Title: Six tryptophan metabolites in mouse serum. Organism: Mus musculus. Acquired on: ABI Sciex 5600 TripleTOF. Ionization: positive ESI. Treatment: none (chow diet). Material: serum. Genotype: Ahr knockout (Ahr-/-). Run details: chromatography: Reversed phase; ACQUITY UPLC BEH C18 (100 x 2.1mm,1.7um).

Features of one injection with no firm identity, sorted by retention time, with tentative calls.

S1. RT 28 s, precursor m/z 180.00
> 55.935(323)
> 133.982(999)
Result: Likely inorganic or metal-containing ion. A better scan would help confirm this.

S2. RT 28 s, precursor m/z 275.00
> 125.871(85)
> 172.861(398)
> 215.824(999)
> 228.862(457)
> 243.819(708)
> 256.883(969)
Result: Likely inorganic or metal-containing ion. A better scan would help confirm this.

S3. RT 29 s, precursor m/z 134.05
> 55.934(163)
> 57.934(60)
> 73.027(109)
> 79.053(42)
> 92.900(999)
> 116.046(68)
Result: Likely inorganic or metal-containing ion.

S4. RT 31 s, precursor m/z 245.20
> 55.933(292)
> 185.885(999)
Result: Likely inorganic or metal-containing ion. A better scan would help confirm this.

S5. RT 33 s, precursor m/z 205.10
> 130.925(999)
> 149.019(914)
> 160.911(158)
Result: Likely inorganic or metal-containing ion. A better scan would help confirm this.

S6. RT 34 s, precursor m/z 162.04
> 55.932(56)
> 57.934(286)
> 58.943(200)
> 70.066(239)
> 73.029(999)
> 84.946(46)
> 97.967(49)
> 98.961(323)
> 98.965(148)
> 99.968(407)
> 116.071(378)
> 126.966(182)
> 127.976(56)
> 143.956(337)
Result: Fragments with one fitting formula: 73.029 C3H5O2+.

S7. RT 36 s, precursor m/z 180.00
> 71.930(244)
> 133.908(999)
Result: Likely inorganic or metal-containing ion. A better scan would help confirm this.

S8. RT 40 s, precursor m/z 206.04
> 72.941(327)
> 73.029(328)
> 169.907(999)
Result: Likely inorganic or metal-containing ion. A better scan would help confirm this.

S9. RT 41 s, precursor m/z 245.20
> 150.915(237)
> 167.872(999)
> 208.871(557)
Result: Likely inorganic or metal-containing ion. A better scan would help confirm this.

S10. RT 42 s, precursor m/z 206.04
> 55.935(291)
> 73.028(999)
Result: Likely inorganic or metal-containing ion. A better scan would help confirm this.

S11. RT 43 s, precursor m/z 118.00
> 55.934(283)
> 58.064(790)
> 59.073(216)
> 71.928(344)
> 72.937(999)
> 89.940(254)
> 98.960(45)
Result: Likely inorganic or metal-containing ion.

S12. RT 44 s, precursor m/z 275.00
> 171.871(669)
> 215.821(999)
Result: Likely inorganic or metal-containing ion. A better scan would help confirm this.

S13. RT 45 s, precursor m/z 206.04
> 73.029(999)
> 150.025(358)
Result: Likely inorganic or metal-containing ion. A better scan would help confirm this.

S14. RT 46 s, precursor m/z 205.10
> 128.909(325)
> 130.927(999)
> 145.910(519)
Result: Likely inorganic or metal-containing ion. A better scan would help confirm this.

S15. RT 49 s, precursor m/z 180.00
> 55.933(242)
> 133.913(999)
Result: Likely inorganic or metal-containing ion. A better scan would help confirm this.
